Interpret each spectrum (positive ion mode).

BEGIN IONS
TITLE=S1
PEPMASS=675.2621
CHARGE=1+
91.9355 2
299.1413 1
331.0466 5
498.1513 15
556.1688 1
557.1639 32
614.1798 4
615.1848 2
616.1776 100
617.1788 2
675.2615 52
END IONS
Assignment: Best ion formula, uncertain: C33H50KO8P2+. This ion alone may not settle the call. Observed at 1.7 min.

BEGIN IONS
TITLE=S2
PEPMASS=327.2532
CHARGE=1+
57.0708 100 C4H9+
58.0740 3
59.0500 1
67.0551 14 C5H7+
71.0863 3
81.0706 3
83.0863 2
95.0860 2
107.0862 1
109.1019 19 C8H13+
127.1122 58 C8H15O+
128.1154 3
252.2329 3
279.2321 3
311.2599 1
327.2536 71 precursor
END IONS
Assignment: Best ion formula, uncertain: C19H35O4+. Observed at 1.7 min.

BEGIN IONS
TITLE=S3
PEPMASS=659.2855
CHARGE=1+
57.0708 1
59.0612 1
71.0863 1
87.0449 4 C4H7O2+
89.0605 56
90.0637 3
94.9989 1
115.0570 1
127.9294 1
131.0710 1
133.0863 28
134.0898 1
177.1123 10
221.1402 1
265.1649 1
371.2285 1
384.3421 1
422.7944 1
459.2816 23
460.2854 6
558.1674 1
585.2554 1
617.1811 3
618.1830 1
641.3203 3
659.2883 100 precursor
END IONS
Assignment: [M+Na]+ of C33H50O8P2; best candidate, uncertain: CC(C)(C)c1ccc(OP2(=O)OCC3(CO2)COP(=O)(Oc2ccc(C(C)(C)C)cc2C(C)(C)C)OC3)c(C(C)(C)C)c1. This ion alone may not settle the call. (p = 0.58). Observed at 1.7 min.

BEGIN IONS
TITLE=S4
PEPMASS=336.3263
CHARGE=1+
55.0552 10 C4H7+
57.0708 9 C4H9+
59.0613 13
67.0551 19 C5H7+
69.0707 29 C5H9+
71.0863 7 C5H11+
79.0550 6 C6H7+
81.0707 37 C6H9+
83.0863 25 C6H11+
89.0605 68
91.0549 6 C7H7+
93.0707 8 C7H9+
95.0863 38 C7H11+
97.1019 19 C7H13+
100.0766 7 C5H10NO+
105.0706 5 C8H9+
107.0861 8 C8H11+
109.1017 21 C8H13+
111.0809 7 C7H11O+
111.1173 7 C8H15+
114.0919 5 C6H12NO+
119.0861 7 C9H11+
121.1016 11 C9H13+
123.1173 11 C9H15+
133.0866 7
133.1015 10 C10H13+
135.1173 8 C10H15+
137.1330 5 C10H17+
147.1172 7 C11H15+
149.1327 6 C11H17+
151.0968 100
161.1325 6 C12H17+
301.2889 13 C22H37+
319.3002 33 C22H39O+
320.3040 6
336.3268 24 precursor
END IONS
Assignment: Best ion formula, uncertain: C22H42NO+. A better scan would help confirm this. (p = 0.87). Observed at 1.6 min.

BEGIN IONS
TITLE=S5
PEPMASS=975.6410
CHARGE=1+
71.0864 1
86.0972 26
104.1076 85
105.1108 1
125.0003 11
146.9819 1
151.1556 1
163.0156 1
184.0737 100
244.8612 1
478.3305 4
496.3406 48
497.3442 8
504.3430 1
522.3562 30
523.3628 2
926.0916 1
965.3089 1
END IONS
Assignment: Fragments with one fitting formula: 104.1076 C5H14NO+, 86.0972 C5H12N+. Observed at 1.6 min.

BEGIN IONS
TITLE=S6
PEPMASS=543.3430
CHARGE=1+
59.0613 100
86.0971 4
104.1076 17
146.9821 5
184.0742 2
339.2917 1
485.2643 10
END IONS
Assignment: Fragments with one fitting formula: 104.1076 C5H14NO+, 59.0613 C2H7N2+. Candidate ion formulas, none certain: C31H47N2O6+ 0.43. Observed at 1.6 min.

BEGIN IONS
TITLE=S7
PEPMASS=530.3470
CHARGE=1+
57.0345 1
57.0709 5 C4H9+
67.0551 5 C5H7+
69.0344 5 C4H5O+
69.0709 5 C5H9+
79.0549 5 C6H7+
81.0706 8 C6H9+
83.0863 3
85.0291 4 C4H5O2+
85.0656 12 C5H9O+
91.0549 12 C7H7+
93.0706 5 C7H9+
95.0862 4
99.0812 1
105.0704 3
107.0863 4
109.0653 4
109.1018 1
111.0811 7 C7H11O+
119.0859 3
125.0968 1
127.0758 6 C7H11O2+
133.1016 100 C10H13+
134.1051 5
147.0809 3
149.0964 24 C10H13O+
153.0912 8 C9H13O2+
169.0862 1
171.1020 19 C9H15O3+
189.1127 18 C9H17O4+
337.2014 9 C19H29O5+
389.3062 21 C25H41O3+
390.3096 4
485.2910 13 C29H41O6+
486.2954 4
530.3453 4 precursor
END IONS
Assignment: Likely formula C31H44O6 ([M+NH4]+, ion C31H48NO6+). (p = 0.89). Observed at 1.6 min.

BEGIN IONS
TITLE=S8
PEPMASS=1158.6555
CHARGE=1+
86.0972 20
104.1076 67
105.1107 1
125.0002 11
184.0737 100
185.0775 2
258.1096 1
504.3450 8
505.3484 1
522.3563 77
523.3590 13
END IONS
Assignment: Fragments with one fitting formula: 104.1076 C5H14NO+, 86.0972 C5H12N+. Observed at 1.7 min.

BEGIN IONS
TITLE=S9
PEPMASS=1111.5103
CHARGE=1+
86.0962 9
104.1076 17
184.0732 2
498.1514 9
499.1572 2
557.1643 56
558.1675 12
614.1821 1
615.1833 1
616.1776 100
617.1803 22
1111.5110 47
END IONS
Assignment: Fragments with one fitting formula: 104.1076 C5H14NO+, 86.0962 C5H12N+. Observed at 1.6 min.

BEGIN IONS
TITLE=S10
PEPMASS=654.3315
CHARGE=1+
57.0708 14 C4H9+
83.0499 18 C5H7O+
91.0550 3
105.0700 1
133.1012 1
141.0700 3
147.1170 20 C11H15+
148.1203 1
151.0155 2
159.0807 1
161.1326 2
163.0155 4
169.0757 2
175.0159 3
227.0472 3
239.0469 8
260.9924 1
295.1101 2
337.0239 48
338.0276 4
393.0866 22 C15H23O8P2+
394.0914 3
413.0536 2
469.1183 10 C21H27O8P2+
470.1255 2
525.1813 39 C25H35O8P2+
526.1837 7
581.2435 68 C29H43O8P2+
582.2469 18
637.3061 100 C33H51O8P2+
638.3095 28
END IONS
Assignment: [M+NH4]+ of C33H50O8P2; best candidate, uncertain: CC(C)(C)c1ccc(OP2(=O)OCC3(CO2)COP(=O)(Oc2ccc(C(C)(C)C)cc2C(C)(C)C)OC3)c(C(C)(C)C)c1. (p = 0.64). Observed at 1.6 min.
Ranked candidates for C33H50O8P2 [M+NH4]+: CC(C)(C)c1ccc(OP2(=O)OCC3(CO2)COP(=O)(Oc2ccc(C(C)(C)C)cc2C(C)(C)C)OC3)c(C(C)(C)C)c1, p=0.64; not listed, p=0.36

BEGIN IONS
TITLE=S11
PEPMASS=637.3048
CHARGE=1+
57.0708 24 C4H9+
83.0499 33 C5H7O+
84.0531 1
91.0550 6 C7H7+
98.9846 1
105.0703 3
119.0861 2
133.1012 3
141.0701 6 C11H9+
147.1171 32 C11H15+
148.1203 2
151.0156 3
159.0807 4
161.1321 2
163.0156 6 C5H8O4P+
169.0759 4
175.0156 6 C6H8O4P+
189.1631 2
227.0471 5 C10H12O4P+
239.0470 12
260.9922 2
295.1097 3
337.0240 74
338.0265 4
393.0868 36 C15H23O8P2+
394.0905 3
413.0564 4 C17H19O8P2+
469.1187 15 C21H27O8P2+
470.1187 2
525.1810 51 C25H35O8P2+
526.1861 8
581.2435 90 C29H43O8P2+
582.2471 18
637.3061 100 precursor
END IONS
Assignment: Best ion formula, uncertain: C33H51O8P2+. (p = 0.77). Observed at 1.6 min.

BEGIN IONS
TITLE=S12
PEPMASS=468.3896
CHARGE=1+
57.0709 16 C4H9+
59.0613 13
67.0551 2
69.0708 2
71.0864 22 C5H11+
73.0656 4 C4H9O+
81.0707 1
83.0862 2
85.1020 14 C6H13+
87.0449 2
88.1128 11
89.0605 100
90.0638 2
95.0865 1
97.1018 2
101.0611 2
111.0447 1
111.1172 1
129.0557 1
133.0864 40
177.1122 16
195.1231 1
221.1392 1
239.1484 1
257.2243 1
257.2476 8 C16H33O2+
258.2516 1
283.1761 43 C12H27O7+
284.1790 2
301.2757 2
327.2911 5
328.3991 1
451.3637 46 C24H51O7+
452.3654 8
468.3914 7 precursor
END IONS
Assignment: [M+NH4]+ of C24H50O7; a weak lead is Hexaethylene glycol monododecyl ether, CCCCCCCCCCCCOCCOCCOCCOCCOCCOCCO or something close to it. (p = 0.64). Observed at 1.7 min.
Ranked candidates for C24H50O7 [M+NH4]+: Hexaethylene glycol monododecyl ether, CCCCCCCCCCCCOCCOCCOCCOCCOCCOCCO, p=0.64; not listed, p=0.36

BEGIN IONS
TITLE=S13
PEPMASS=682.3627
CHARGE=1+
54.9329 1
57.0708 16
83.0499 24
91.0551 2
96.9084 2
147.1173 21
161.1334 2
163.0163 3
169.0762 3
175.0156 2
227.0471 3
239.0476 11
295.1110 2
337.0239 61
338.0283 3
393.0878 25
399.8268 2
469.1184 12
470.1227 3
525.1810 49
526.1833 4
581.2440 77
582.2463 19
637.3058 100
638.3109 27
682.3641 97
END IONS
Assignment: Neutral losses: C2H7N to 637.3058. Fragments with one fitting formula: 147.1173 C11H15+, 83.0499 C5H7O+, 57.0708 C4H9+. Observed at 1.6 min.

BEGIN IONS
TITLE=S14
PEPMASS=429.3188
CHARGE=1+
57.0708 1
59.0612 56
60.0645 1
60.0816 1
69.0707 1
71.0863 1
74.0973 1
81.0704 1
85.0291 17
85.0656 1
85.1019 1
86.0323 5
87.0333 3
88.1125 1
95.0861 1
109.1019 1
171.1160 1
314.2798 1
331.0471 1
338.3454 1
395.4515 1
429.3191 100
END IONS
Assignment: Best ion formula, uncertain: C22H46NaO6+. This ion alone may not settle the call. Observed at 1.6 min.

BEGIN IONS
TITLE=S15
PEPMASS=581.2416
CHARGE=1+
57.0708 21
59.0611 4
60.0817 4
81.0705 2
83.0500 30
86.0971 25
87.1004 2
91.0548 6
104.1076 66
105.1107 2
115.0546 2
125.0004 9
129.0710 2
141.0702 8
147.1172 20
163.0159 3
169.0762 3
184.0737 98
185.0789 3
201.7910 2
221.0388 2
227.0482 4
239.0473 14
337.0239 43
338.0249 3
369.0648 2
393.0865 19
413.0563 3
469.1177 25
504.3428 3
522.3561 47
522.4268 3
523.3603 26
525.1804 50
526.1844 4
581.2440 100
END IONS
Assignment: Neutral losses: C4H8 to 525.1804. Fragments with one fitting formula: 147.1172 C11H15+, 141.0702 C11H9+, 104.1076 C5H14NO+, 91.0548 C7H7+, 86.0971 C5H12N+, 83.0500 C5H7O+, 57.0708 C4H9+. Observed at 1.7 min.

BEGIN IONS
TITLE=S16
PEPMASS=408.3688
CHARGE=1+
57.0707 2
59.0613 16
61.9289 1
71.0863 2
74.0973 2
81.0708 1
85.1022 1
88.1128 2
89.0605 42
91.9359 1
109.1020 1
113.0002 1
133.0862 21
151.0970 2
177.1125 2
195.1232 100 C8H19O5+
196.1277 2
239.1485 6
321.9224 1
363.3096 13
370.1988 1
403.8208 1
408.3694 32 precursor
END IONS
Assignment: Likely formula C22H46O5 ([M+NH4]+, ion C22H50NO5+). (p = 0.83). Observed at 1.6 min.
Ranked candidates for C22H46O5 [M+NH4]+: 2-[2-[2-(2-tetradecoxyethoxy)ethoxy]ethoxy]ethanol, CCCCCCCCCCCCCCOCCOCCOCCOCCO, p=0.22; CCCCCCCCCCCCC(C)OCCOCCOCCOCCO (in silico), p=0.03; not listed, p=0.75

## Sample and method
Sample origin: Homo sapiens
Sample: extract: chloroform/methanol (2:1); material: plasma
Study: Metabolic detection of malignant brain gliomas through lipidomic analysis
Keywords: Malignant brain gliomas, Lipidomics
